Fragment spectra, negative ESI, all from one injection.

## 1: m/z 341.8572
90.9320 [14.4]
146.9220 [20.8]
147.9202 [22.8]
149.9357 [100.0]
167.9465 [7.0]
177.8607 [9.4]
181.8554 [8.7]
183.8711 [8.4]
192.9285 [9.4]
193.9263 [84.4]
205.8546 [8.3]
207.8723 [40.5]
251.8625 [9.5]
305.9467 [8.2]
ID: Reads as inorganic or metal-containing ion. RT 39.0 min. CE 21.5.

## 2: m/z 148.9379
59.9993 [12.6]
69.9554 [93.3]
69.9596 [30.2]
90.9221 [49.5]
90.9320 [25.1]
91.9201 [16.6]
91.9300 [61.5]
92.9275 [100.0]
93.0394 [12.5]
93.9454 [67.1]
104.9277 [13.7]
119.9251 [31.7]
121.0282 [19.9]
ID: Reads as inorganic or metal-containing ion. The spectrum may be mixed. RT 39.0 min. CE 21.5.

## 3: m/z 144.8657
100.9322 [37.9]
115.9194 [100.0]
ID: Reads as inorganic or metal-containing ion. The spectrum may be mixed. RT 39.0 min. CE 21.5.

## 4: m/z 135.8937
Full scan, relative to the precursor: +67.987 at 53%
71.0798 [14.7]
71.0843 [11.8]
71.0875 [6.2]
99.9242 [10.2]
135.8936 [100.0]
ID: Reads as inorganic or metal-containing ion. This scan alone may not settle the call. RT 39.0 min. CE 21.5.

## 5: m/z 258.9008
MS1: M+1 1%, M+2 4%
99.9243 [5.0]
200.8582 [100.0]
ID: Reads as inorganic or metal-containing ion. This scan alone may not settle the call. RT 39.0 min. CE 21.5.

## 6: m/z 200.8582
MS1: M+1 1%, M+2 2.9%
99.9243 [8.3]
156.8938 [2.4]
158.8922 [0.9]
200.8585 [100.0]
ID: Reads as inorganic or metal-containing ion. RT 39.0 min. CE 21.5.

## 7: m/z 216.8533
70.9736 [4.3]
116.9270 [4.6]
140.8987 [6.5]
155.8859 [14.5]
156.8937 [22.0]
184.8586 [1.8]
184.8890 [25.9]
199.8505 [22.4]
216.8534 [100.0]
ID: Reads as inorganic or metal-containing ion. RT 39.0 min. CE 21.5.

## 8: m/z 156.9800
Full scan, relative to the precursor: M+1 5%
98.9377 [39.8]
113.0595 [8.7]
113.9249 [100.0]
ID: Reads as inorganic or metal-containing ion. RT 39.0 min. CE 21.5.

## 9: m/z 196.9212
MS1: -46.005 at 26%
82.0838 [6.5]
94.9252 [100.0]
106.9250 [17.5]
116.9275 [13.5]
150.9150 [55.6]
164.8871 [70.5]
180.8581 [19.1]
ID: Reads as inorganic or metal-containing ion. RT 39.0 min. CE 21.5.

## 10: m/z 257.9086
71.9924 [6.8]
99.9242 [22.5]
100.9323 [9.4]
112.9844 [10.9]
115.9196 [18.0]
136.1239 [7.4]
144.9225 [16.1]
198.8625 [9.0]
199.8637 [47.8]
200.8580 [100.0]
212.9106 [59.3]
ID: Reads as inorganic or metal-containing ion. RT 39.0 min. CE 21.5.

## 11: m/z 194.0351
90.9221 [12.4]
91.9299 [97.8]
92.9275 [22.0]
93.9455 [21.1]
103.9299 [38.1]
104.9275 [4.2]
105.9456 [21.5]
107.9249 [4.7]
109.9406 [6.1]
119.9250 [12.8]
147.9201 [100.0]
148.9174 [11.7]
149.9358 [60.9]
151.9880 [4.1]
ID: Reads as inorganic or metal-containing ion. The spectrum may be mixed. RT 39.0 min. CE 21.5.

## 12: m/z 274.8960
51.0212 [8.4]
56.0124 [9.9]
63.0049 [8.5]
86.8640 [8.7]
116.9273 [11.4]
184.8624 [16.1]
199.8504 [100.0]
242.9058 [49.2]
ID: Reads as inorganic or metal-containing ion. RT 39.0 min. CE 21.5.

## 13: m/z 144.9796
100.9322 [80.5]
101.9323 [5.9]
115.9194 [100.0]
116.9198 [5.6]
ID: Reads as inorganic or metal-containing ion. The spectrum may be mixed. RT 39.0 min. CE 21.5.

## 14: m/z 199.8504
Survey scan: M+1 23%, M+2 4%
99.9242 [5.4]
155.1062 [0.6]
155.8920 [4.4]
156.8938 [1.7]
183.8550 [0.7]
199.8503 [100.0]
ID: Reads as inorganic or metal-containing ion. RT 39.0 min. CE 21.5.

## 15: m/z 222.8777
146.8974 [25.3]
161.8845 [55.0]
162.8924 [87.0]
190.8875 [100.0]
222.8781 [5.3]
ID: Reads as inorganic or metal-containing ion. RT 39.1 min. CE 21.5.

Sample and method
Organism: Solanum lycopersicum
Instrument: Thermo Q Exactive Plus Orbitrap
Extract: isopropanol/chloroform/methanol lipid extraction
Method: C30 reversed phase, negative mode
Material: roots
Strain: Moneymaker
Treatment: hypoxia (48 h waterlogging)
Sample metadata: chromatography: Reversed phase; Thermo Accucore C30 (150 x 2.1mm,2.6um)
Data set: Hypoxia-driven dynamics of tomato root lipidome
